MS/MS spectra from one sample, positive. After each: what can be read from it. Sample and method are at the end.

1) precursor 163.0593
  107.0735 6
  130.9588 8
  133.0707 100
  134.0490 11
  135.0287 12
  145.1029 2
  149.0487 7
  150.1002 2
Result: Ion formula probably C6H11O5+. This scan alone may not settle the call. Some main peaks are unassigned, so the spectrum may be mixed. Elutes at 636 s.

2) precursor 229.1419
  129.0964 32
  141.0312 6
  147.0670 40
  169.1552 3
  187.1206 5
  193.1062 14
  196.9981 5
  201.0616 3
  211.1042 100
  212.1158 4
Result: Ion formula probably C12H21O4+. This scan alone may not settle the call. Some main peaks are unassigned, so the spectrum may be mixed. Elutes at 637 s.

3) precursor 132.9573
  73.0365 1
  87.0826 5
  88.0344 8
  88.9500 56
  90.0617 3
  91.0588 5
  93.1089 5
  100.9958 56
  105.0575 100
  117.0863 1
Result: Likely inorganic or metal-containing ion. This scan alone may not settle the call. Confidence 0.55. Elutes at 637 s.

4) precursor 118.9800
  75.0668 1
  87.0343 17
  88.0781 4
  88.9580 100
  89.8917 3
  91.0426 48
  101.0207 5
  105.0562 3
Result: Likely inorganic or metal-containing ion. This scan alone may not settle the call. Confidence 0.78. Elutes at 637 s.

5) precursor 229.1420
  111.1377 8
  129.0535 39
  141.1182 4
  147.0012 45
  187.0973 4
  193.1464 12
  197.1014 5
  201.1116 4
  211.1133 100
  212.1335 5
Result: Ion formula probably C12H21O4+. This scan alone may not settle the call. Some main peaks are unassigned, so the spectrum may be mixed. Elutes at 638 s.

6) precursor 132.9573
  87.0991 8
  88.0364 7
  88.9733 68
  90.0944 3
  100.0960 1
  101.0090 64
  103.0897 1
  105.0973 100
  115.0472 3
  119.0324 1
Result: Likely inorganic or metal-containing ion. This scan alone may not settle the call. Confidence 0.71. Elutes at 638 s.

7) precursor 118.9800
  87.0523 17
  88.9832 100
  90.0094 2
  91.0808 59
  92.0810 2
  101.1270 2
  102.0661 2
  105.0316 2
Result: Likely inorganic or metal-containing ion. This scan alone may not settle the call. Confidence 0.78. Elutes at 638 s.

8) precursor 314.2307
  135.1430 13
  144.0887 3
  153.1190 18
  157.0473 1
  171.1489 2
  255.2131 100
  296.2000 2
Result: Ion formula probably C17H32NO4+. This scan alone may not settle the call. Some main peaks are unassigned, so the spectrum may be mixed. Elutes at 638 s.

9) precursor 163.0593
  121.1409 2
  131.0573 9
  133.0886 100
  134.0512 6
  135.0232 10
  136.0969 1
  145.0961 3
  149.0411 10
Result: Ion formula probably C6H11O5+. This scan alone may not settle the call. Some main peaks are unassigned, so the spectrum may be mixed. Elutes at 638 s.

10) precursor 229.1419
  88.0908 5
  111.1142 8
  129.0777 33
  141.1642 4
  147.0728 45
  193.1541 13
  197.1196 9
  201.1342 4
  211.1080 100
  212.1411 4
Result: Ion formula probably C12H21O4+. This scan alone may not settle the call. Some main peaks are unassigned, so the spectrum may be mixed. Elutes at 638 s.

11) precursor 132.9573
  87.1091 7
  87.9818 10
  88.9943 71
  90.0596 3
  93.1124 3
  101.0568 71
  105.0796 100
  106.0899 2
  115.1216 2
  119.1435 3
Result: Likely inorganic or metal-containing ion. This scan alone may not settle the call. Confidence 0.67. Elutes at 639 s.

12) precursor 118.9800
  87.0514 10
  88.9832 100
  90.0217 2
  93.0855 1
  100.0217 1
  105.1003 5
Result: Likely inorganic or metal-containing ion. This scan alone may not settle the call. Confidence 0.78. Elutes at 639 s.

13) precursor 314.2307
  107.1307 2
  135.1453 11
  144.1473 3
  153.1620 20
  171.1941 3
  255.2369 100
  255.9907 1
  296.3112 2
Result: Ion formula probably C17H32NO4+. This scan alone may not settle the call. Some main peaks are unassigned, so the spectrum may be mixed. Elutes at 639 s.

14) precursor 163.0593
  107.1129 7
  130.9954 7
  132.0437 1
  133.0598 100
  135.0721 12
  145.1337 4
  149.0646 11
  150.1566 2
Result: Ion formula probably C6H11O5+. This scan alone may not settle the call. Some main peaks are unassigned, so the spectrum may be mixed. Elutes at 639 s.

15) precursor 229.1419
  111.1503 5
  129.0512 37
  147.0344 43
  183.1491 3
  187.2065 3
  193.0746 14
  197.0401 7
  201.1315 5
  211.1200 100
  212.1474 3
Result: Ion formula probably C12H21O4+. This scan alone may not settle the call. Some main peaks are unassigned, so the spectrum may be mixed. Elutes at 639 s.

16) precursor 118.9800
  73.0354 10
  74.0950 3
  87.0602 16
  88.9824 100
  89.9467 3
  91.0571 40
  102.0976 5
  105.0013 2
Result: Likely inorganic or metal-containing ion. This scan alone may not settle the call. Confidence 0.78. Elutes at 640 s.

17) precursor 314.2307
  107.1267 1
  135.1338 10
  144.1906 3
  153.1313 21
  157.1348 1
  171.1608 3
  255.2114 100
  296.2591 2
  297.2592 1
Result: Ion formula probably C17H32NO4+. This scan alone may not settle the call. Some main peaks are unassigned, so the spectrum may be mixed. Elutes at 640 s.

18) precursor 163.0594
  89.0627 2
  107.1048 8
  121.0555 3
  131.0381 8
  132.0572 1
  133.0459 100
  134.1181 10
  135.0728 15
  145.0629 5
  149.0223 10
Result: Ion formula probably C6H11O5+. This scan alone may not settle the call. Elutes at 640 s.

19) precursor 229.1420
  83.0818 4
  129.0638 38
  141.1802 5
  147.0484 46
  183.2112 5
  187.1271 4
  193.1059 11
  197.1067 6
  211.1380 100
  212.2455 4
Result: Ion formula probably C12H21O4+. This scan alone may not settle the call. Some main peaks are unassigned, so the spectrum may be mixed. Elutes at 640 s.

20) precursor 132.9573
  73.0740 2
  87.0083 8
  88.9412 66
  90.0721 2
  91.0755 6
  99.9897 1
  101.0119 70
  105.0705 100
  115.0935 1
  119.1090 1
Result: Likely inorganic or metal-containing ion. This scan alone may not settle the call. Confidence 0.68. Elutes at 640 s.

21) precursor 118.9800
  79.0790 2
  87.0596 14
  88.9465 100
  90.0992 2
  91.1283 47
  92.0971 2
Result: Likely inorganic or metal-containing ion. This scan alone may not settle the call. Confidence 0.78. Elutes at 641 s.

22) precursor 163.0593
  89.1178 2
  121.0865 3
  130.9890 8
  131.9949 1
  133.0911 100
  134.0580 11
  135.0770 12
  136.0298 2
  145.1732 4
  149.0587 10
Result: Ion formula probably C6H11O5+. This scan alone may not settle the call. Some main peaks are unassigned, so the spectrum may be mixed. Elutes at 641 s.

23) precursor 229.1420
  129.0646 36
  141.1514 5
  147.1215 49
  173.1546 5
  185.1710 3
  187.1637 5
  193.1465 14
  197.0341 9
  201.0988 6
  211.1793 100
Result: Ion formula probably C12H21O4+. This scan alone may not settle the call. Some main peaks are unassigned, so the spectrum may be mixed. Elutes at 641 s.

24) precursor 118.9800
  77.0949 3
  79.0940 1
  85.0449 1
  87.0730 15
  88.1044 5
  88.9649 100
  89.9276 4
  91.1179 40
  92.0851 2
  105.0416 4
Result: Likely inorganic or metal-containing ion. This scan alone may not settle the call. Confidence 0.78. Elutes at 641 s.

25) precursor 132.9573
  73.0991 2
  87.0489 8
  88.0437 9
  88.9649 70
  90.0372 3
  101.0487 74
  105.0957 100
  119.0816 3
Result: Likely inorganic or metal-containing ion. This scan alone may not settle the call. Confidence 0.66. Elutes at 642 s.

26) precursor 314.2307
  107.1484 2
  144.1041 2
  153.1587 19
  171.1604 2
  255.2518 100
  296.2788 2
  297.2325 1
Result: Ion formula probably C17H32NO4+. This scan alone may not settle the call. Some main peaks are unassigned, so the spectrum may be mixed. Elutes at 642 s.

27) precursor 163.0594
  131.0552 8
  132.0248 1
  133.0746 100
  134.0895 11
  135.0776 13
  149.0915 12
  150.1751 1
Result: Ion formula probably C6H11O5+. This scan alone may not settle the call. Some main peaks are unassigned, so the spectrum may be mixed. Elutes at 642 s.

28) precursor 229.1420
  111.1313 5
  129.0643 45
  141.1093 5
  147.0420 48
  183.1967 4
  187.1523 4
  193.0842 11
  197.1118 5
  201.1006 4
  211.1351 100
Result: Ion formula probably C12H21O4+. This scan alone may not settle the call. Some main peaks are unassigned, so the spectrum may be mixed. Elutes at 642 s.

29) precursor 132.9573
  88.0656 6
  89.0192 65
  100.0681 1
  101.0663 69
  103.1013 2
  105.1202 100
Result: Likely inorganic or metal-containing ion. This scan alone may not settle the call. Confidence 0.59. Elutes at 642 s.

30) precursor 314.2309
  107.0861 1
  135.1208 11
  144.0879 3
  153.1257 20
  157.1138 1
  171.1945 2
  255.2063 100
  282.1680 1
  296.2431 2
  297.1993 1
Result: Ion formula probably C17H32NO4+. This scan alone may not settle the call. Some main peaks are unassigned, so the spectrum may be mixed. Elutes at 643 s.

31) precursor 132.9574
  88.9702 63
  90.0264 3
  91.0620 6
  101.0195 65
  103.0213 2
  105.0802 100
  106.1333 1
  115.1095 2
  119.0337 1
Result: Likely inorganic or metal-containing ion. This scan alone may not settle the call. Confidence 0.72. Elutes at 643 s.

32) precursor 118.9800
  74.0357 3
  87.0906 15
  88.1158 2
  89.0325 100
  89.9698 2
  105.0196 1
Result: Likely inorganic or metal-containing ion. This scan alone may not settle the call. Confidence 0.78. Elutes at 643 s.

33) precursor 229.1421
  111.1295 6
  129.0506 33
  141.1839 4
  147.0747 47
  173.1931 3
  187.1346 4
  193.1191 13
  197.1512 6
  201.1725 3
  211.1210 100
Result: Ion formula probably C12H21O4+. This scan alone may not settle the call. Some main peaks are unassigned, so the spectrum may be mixed. Elutes at 643 s.

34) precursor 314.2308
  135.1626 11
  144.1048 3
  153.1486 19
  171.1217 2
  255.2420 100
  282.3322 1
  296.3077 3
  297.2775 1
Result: Ion formula probably C17H32NO4+. This scan alone may not settle the call. Some main peaks are unassigned, so the spectrum may be mixed. Elutes at 644 s.

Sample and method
Organism: Homo sapiens
Mass spectrometer: LTQ Orbitrap Velos (Thermo Scientific)
This injection: material: maternal plasma
Study: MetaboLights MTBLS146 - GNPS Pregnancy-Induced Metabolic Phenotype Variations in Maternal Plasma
